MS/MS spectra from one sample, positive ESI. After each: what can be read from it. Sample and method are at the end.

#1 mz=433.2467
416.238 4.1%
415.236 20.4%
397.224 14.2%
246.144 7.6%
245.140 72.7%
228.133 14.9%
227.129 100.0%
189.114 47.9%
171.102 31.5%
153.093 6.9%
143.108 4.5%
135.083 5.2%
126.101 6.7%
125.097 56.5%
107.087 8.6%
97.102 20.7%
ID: Likely magnesium adduct ion: MgC18H39N3O5S+. RT = 4.9 min

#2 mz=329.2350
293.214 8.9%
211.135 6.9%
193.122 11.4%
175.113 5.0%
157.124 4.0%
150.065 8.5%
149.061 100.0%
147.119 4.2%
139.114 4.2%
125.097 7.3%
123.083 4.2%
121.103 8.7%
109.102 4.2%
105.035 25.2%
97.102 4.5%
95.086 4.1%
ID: A weak lead: FA 18:2;O3, C18H32O5, [M+H]+. RT = 5.0 min.
Peaks:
- m/z 95.086 C7H11+
- m/z 97.102 C7H13+
- m/z 105.035 C7H5O+
- m/z 109.102 C8H13+
- m/z 121.103 C9H13+
- m/z 123.083 C8H11O+
- m/z 125.097 C8H13O+
- m/z 139.114 C9H15O+
- m/z 147.119 C11H15+
- m/z 149.061 C9H9O2+
- m/z 157.124 C9H17O2+
- m/z 175.113 C12H15O+
- m/z 211.135 C12H19O3+
- m/z 293.214 C18H29O3+

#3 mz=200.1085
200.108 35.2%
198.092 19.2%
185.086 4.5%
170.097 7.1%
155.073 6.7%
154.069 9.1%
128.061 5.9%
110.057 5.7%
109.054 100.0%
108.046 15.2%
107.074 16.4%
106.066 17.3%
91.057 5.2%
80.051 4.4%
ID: Tentatively 3-(4-methylanilino)phenol, Cc1ccc(Nc2cccc(O)c2)cc1 or a related isomer (C13H13NO, [M+H]+). RT = 5.1 min.
Peaks:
- m/z 80.051 C5H6N+
- m/z 91.057 C7H7+
- m/z 106.066 C7H8N+
- m/z 108.046 C6H6NO+
- m/z 170.097 C12H12N+
- m/z 200.108 precursor

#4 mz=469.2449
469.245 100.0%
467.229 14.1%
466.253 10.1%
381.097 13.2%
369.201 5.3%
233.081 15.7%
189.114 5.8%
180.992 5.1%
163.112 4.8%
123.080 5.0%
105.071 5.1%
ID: Ion formula probably C22H38NaO9+. This ion alone may not settle the call. RT = 5.1 min

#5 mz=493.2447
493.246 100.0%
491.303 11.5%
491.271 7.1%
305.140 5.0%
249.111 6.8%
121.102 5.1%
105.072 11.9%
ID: Ion formula probably C24H38NaO9+. This scan alone may not settle the call. RT = 5.3 min.
Peaks:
- m/z 105.072 C8H9+
- m/z 121.102 C9H13+
- m/z 493.246 precursor

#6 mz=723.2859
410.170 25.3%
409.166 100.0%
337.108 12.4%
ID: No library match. Candidate ion formulas, none certain: C35H47O16+ 0.47. RT = 5.4 min

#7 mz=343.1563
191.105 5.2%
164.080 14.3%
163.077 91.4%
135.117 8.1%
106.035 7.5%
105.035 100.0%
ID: [M+H]+ of C20H22O5; best candidate, uncertain: Di(propylene glycol) dibenzoate, CC(COCC(C)OC(=O)c1ccccc1)OC(=O)c1ccccc1. RT = 5.4 min.
Possible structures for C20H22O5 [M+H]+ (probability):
- Di(propylene glycol) dibenzoate, CC(COCC(C)OC(=O)c1ccccc1)OC(=O)c1ccccc1, p=61%
- 2-(2-benzoyloxypropoxy)propyl benzoate, CC(COC(=O)c1ccccc1)OCC(C)OC(=O)c1ccccc1, p=11%
- 3-(3-benzoyloxypropoxy)propyl benzoate, O=C(OCCCOCCCOC(=O)c1ccccc1)c1ccccc1, p=10%
- 2-(1-benzoyloxypropan-2-yloxy)propyl benzoate, CC(COC(=O)c1ccccc1)OC(C)COC(=O)c1ccccc1, p=9%
- not listed, p=9%
Peaks:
- m/z 105.035 C7H5O+
- m/z 135.117 C10H15+
- m/z 163.077 C10H11O2+

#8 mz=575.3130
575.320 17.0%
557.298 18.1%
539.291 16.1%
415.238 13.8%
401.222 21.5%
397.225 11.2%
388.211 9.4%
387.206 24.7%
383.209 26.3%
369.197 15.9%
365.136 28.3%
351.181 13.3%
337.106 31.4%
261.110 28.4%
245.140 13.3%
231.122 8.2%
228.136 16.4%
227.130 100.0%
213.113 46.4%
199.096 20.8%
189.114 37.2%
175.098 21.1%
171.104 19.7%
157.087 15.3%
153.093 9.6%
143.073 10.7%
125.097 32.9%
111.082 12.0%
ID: Ion formula probably C28H47O12+. RT = 5.4 min.
Peaks:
- m/z 111.082 C7H11O+
- m/z 125.097 C8H13O+
- m/z 143.073 C7H11O3+
- m/z 153.093 C9H13O2+
- m/z 157.087 C8H13O3+
- m/z 171.104 C9H15O3+
- m/z 175.098 C8H15O4+
- m/z 189.114 C9H17O4+
- m/z 199.096 C10H15O4+
- m/z 213.113 C11H17O4+
- m/z 227.130 C12H19O4+
- m/z 231.122 C11H19O5+
- m/z 245.140 C12H21O5+
- m/z 351.181 C19H27O6+
- m/z 369.197 C19H29O7+
- m/z 383.209 C20H31O7+
- m/z 387.206 C19H31O8+
- m/z 397.225 C21H33O7+
- m/z 401.222 C20H33O8+
- m/z 415.238 C21H35O8+
- m/z 539.291 C28H43O10+
- m/z 557.298 C28H45O11+

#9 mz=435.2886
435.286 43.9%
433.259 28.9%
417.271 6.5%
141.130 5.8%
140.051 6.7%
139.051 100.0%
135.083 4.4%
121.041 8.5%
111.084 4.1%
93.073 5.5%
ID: C24H39N2O5+; most likely C24H38N2O5 as [M+H]+. No structure assigned. RT = 5.4 min.
Peaks:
- m/z 121.041 C6H5N2O+
- m/z 139.051 C6H7N2O2+
- m/z 140.051 C10H6N+
- m/z 435.286 precursor

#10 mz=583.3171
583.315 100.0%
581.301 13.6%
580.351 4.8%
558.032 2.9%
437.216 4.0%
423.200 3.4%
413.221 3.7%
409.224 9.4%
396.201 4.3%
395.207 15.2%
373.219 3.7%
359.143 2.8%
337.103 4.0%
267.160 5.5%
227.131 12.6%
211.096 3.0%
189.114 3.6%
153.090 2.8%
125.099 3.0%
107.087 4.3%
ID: Ion formula probably C28H48NaO11+. This scan alone may not settle the call. RT = 5.5 min.
Peaks:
- m/z 107.087 C8H11+
- m/z 153.090 C7H14NaO2+
- m/z 189.114 C9H17O4+
- m/z 227.131 C12H19O4+
- m/z 373.219 C17H34NaO7+
- m/z 423.200 C20H32NaO8+
- m/z 437.216 C21H34NaO8+
- m/z 583.315 precursor

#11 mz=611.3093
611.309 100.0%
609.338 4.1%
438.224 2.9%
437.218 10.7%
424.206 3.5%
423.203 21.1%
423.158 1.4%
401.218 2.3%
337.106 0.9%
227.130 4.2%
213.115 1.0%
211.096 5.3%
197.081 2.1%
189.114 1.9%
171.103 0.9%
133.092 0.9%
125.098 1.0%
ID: Ion formula probably C29H48NaO12+. RT = 5.6 min.
Peaks:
- m/z 125.098 C8H13O+
- m/z 171.103 C9H15O3+
- m/z 189.114 C9H17O4+
- m/z 213.115 C11H17O4+
- m/z 227.130 C12H19O4+
- m/z 611.309 precursor

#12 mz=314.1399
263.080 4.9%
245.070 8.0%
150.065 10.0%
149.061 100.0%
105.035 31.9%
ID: The ion is C18H20NO4+. This scan alone may not settle the call. RT = 5.6 min.
Peaks:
- m/z 105.035 C7H5O+
- m/z 149.061 C9H9O2+

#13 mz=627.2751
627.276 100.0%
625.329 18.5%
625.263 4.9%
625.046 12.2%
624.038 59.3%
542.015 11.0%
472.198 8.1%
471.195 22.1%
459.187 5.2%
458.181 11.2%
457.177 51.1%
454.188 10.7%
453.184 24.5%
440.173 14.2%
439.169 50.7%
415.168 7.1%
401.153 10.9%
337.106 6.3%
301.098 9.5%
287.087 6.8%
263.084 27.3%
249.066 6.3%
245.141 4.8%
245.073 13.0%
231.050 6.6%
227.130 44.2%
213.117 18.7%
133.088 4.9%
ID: Ion formula probably C29H48KO12+. This ion alone may not settle the call. RT = 5.6 min

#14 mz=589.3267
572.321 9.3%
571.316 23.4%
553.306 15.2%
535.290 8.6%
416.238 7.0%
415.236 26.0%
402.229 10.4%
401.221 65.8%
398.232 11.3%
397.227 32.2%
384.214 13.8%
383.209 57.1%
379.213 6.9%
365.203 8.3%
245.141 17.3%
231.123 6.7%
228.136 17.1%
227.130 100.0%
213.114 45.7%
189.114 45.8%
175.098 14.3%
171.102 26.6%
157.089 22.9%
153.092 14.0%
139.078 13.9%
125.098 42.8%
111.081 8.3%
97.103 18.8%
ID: Ion formula probably C29H49O12+. This ion alone may not settle the call. RT = 5.6 min.
Peaks:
- m/z 97.103 C7H13+
- m/z 111.081 C7H11O+
- m/z 125.098 C8H13O+
- m/z 153.092 C9H13O2+
- m/z 171.102 C9H15O3+
- m/z 175.098 C8H15O4+
- m/z 189.114 C9H17O4+
- m/z 213.114 C11H17O4+
- m/z 227.130 C12H19O4+
- m/z 231.123 C11H19O5+
- m/z 245.141 C12H21O5+
- m/z 379.213 C21H31O6+
- m/z 383.209 C20H31O7+
- m/z 397.227 C21H33O7+
- m/z 401.221 C20H33O8+
- m/z 415.236 C21H35O8+
- m/z 535.290 C29H43O9+
- m/z 553.306 C29H45O10+
- m/z 571.316 C29H47O11+

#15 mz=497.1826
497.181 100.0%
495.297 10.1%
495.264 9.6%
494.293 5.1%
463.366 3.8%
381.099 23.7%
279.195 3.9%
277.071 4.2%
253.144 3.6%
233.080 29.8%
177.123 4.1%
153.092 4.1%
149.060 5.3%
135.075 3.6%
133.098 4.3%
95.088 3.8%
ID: Ion formula probably C25H30NaO9+. This scan alone may not settle the call. RT = 5.7 min.
Peaks:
- m/z 149.060 C9H9O2+
- m/z 153.092 C9H13O2+
- m/z 381.099 C19H18NaO7+
- m/z 497.181 precursor

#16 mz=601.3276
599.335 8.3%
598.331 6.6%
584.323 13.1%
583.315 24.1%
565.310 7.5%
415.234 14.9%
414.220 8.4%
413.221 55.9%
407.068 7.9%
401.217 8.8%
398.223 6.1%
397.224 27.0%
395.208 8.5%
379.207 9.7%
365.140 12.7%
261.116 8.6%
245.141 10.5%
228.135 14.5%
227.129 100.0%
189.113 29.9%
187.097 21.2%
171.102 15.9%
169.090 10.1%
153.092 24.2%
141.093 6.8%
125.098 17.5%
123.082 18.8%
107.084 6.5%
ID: C30H49O12+; most likely C30H48O12 as [M+H]+. No structure assigned. This scan alone may not settle the call. RT = 5.7 min.
Peaks:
- m/z 123.082 C8H11O+
- m/z 125.098 C8H13O+
- m/z 141.093 C8H13O2+
- m/z 153.092 C9H13O2+
- m/z 171.102 C9H15O3+
- m/z 187.097 C9H15O4+
- m/z 189.113 C9H17O4+
- m/z 227.129 C12H19O4+
- m/z 245.141 C12H21O5+
- m/z 261.116 C15H17O4+
- m/z 395.208 C21H31O7+
- m/z 397.224 C21H33O7+
- m/z 401.217 C20H33O8+
- m/z 413.221 C21H33O8+
- m/z 415.234 C21H35O8+
- m/z 565.310 C30H45O10+
- m/z 583.315 C30H47O11+

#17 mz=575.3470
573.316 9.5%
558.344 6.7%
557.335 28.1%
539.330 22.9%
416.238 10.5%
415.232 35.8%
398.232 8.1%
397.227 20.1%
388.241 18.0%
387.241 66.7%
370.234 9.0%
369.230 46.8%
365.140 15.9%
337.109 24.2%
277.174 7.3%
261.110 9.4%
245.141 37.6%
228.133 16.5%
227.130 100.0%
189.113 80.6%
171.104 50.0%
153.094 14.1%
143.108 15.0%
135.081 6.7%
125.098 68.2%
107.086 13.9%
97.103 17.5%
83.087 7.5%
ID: Ion formula probably C29H51O11+. RT = 5.7 min.
Peaks:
- m/z 83.087 C6H11+
- m/z 97.103 C7H13+
- m/z 107.086 C8H11+
- m/z 125.098 C8H13O+
- m/z 135.081 C9H11O+
- m/z 143.108 C8H15O2+
- m/z 171.104 C9H15O3+
- m/z 189.113 C9H17O4+
- m/z 227.130 C12H19O4+
- m/z 245.141 C12H21O5+
- m/z 261.110 C15H17O4+
- m/z 369.230 C20H33O6+
- m/z 387.241 C20H35O7+
- m/z 397.227 C21H33O7+
- m/z 415.232 C21H35O8+
- m/z 539.330 C29H47O9+
- m/z 557.335 C29H49O10+

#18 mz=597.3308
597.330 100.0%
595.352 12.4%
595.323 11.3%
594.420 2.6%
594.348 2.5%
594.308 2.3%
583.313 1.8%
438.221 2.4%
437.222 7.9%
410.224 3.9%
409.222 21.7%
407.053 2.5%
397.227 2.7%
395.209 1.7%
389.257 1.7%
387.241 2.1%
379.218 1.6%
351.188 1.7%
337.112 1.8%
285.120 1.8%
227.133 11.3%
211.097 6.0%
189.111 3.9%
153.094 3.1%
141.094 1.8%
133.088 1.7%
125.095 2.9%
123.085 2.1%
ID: The ion is C29H50NaO11+. This scan alone may not settle the call. RT = 5.7 min

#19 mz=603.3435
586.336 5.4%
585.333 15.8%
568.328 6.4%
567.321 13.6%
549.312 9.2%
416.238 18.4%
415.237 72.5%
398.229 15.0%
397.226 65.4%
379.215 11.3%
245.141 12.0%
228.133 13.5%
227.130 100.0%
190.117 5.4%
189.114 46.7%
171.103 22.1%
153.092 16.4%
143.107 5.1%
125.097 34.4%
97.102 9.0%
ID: Ion formula probably C30H51O12+. RT = 5.8 min.
Peaks:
- m/z 97.102 C7H13+
- m/z 125.097 C8H13O+
- m/z 143.107 C8H15O2+
- m/z 153.092 C9H13O2+
- m/z 171.103 C9H15O3+
- m/z 189.114 C9H17O4+
- m/z 227.130 C12H19O4+
- m/z 245.141 C12H21O5+
- m/z 379.215 C21H31O6+
- m/z 397.226 C21H33O7+
- m/z 415.237 C21H35O8+
- m/z 549.312 C30H45O9+
- m/z 567.321 C30H47O10+
- m/z 585.333 C30H49O11+

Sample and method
Source: Homo sapiens
MS platform: maXis
Preparation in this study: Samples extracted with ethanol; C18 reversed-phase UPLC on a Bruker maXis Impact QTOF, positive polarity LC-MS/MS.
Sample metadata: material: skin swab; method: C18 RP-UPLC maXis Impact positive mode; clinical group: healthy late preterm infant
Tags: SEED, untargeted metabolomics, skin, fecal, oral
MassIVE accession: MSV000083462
